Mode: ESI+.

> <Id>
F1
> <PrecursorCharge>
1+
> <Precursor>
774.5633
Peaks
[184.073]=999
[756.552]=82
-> Ion C42H81NO9P+, likely [M+H]+ of C42H80NO9P; structure open. Class: Glycerophospholipids. RT = 5.6 min Energy setting: 25.
Annotated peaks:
- 184.073: C5H15NO4P+
- 756.552: C42H79NO8P+ (H2O lost)

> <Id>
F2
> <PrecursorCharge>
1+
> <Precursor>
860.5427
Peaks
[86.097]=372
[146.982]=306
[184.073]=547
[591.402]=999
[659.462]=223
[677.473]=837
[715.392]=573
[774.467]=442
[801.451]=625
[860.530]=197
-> Ion C48H79NO10P+, likely [M+H]+ of C48H78NO10P; structure open. Class: Glycerophospholipids. A better scan would help confirm this. RT = 5.6 min Energy setting: 25.
Annotated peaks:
- 86.097: C5H12N+
- 184.073: C5H15NO4P+
- 591.402: C31H60O8P+
- 774.467: C47H67O7P+•

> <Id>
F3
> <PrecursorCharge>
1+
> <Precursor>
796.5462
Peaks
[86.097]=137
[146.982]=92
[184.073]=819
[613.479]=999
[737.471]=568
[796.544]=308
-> Probably PC 34:2;O, C42H80NO9P, as [M+Na]+. Another ion of the same compound would help confirm this. RT = 5.7 min Energy setting: 25.
Annotated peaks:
- 86.097: C5H12N+
- 146.982: C2H5NaO4P+
- 796.544: precursor

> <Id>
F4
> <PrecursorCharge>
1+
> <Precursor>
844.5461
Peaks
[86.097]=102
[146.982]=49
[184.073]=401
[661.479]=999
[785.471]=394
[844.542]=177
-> Probably PC 38:6;O, C46H80NO9P, as [M+Na]+. RT = 5.7 min Energy setting: 25.
Annotated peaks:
- 86.097: C5H12N+
- 146.982: C2H5NaO4P+
- 844.542: precursor

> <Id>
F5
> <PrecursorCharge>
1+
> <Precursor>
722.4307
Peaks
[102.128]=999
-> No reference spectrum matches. Ranked ion formulas (unconfirmed): C35H64NO14+ (93% of fragment height). Fragments with one fitting formula: 102.128 C6H16N+. RT = 5.7 min Energy setting: 25.

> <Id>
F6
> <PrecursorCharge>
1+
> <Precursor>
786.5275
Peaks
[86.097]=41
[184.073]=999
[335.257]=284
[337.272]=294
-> Tentative composition C42H77NO10P+. Another ion of the same compound would help confirm this. RT = 5.7 min Energy setting: 25.
Annotated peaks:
- 184.073: C5H15NO4P+

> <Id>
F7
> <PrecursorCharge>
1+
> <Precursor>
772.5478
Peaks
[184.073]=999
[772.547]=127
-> Probably PC 34:3;O, C42H78NO9P, as [M+H]+. RT = 5.7 min Energy setting: 25.
Annotated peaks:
- 184.073: C5H15NO4P+
- 772.547: precursor

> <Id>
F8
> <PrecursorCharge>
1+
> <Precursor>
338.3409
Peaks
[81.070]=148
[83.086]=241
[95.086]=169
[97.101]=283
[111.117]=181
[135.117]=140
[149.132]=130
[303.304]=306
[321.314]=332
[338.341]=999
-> Ion formula C22H44NO+; adduct and structure open. Class: Fatty Acyls. RT = 5.7 min Energy setting: 25.
Annotated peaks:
- 81.070: C6H9+
- 83.086: C6H11+
- 95.086: C7H11+
- 97.101: C7H13+
- 111.117: C8H15+
- 135.117: C10H15+
- 149.132: C11H17+ (C11H27NO lost)
- 338.341: precursor

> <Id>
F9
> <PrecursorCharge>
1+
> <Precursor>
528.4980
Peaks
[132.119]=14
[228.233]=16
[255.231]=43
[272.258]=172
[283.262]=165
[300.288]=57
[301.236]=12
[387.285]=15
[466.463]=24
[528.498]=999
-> Ion formula C32H66NO4+; adduct and structure open. A better scan would help confirm this. RT = 5.7 min Energy setting: 25.

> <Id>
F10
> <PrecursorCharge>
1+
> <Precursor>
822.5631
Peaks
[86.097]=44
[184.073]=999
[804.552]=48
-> Ion C46H81NO9P+, likely [M+H]+ of C46H80NO9P; structure open. Class: Glycerophospholipids. RT = 5.7 min Energy setting: 25.
Annotated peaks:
- 86.097: C5H12N+
- 184.073: C5H15NO4P+
- 804.552: C46H79NO8P+ (H2O lost)

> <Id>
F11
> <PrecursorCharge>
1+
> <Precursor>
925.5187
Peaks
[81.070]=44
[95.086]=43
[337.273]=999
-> Ion formula C45H83O15P2+; adduct and structure open. RT = 5.7 min Energy setting: 25.

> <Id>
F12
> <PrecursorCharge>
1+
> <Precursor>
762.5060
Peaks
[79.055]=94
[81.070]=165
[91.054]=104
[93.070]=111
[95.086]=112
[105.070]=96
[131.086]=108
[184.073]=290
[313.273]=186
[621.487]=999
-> Ion formula C43H73NO8P+; adduct and structure open. RT = 5.7 min Energy setting: 25.
Annotated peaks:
- 79.055: C6H7+
- 81.070: C6H9+
- 91.054: C7H7+
- 93.070: C7H9+
- 95.086: C7H11+
- 105.070: C8H9+
- 131.086: C10H11+
- 184.073: C5H15NO4P+
- 313.273: C19H37O3+

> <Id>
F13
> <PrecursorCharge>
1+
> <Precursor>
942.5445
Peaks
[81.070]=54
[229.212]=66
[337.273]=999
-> Tentative composition C45H86NO15P2+. Another ion of the same compound would help confirm this. RT = 5.8 min Energy setting: 25.

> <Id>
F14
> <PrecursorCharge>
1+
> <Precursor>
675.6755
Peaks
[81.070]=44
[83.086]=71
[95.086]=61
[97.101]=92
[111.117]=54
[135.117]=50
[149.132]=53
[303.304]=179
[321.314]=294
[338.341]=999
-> Ion formula C44H87N2O2+; adduct and structure open. RT = 5.9 min Energy setting: 25.

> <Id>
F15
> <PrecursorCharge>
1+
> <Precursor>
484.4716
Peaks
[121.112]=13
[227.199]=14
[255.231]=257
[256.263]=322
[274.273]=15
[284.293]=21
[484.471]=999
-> Tentative composition C30H62NO3+. A better scan would help confirm this. RT = 5.9 min Energy setting: 25.

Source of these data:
Organism: Mus musculus
Mass spectrometer: Thermo Q Exactive Plus Orbitrap
Method: positive mode, reversed phase C18
Treatment: 24 h fasting, no NAC
Genotype: wild type
Material: liver
This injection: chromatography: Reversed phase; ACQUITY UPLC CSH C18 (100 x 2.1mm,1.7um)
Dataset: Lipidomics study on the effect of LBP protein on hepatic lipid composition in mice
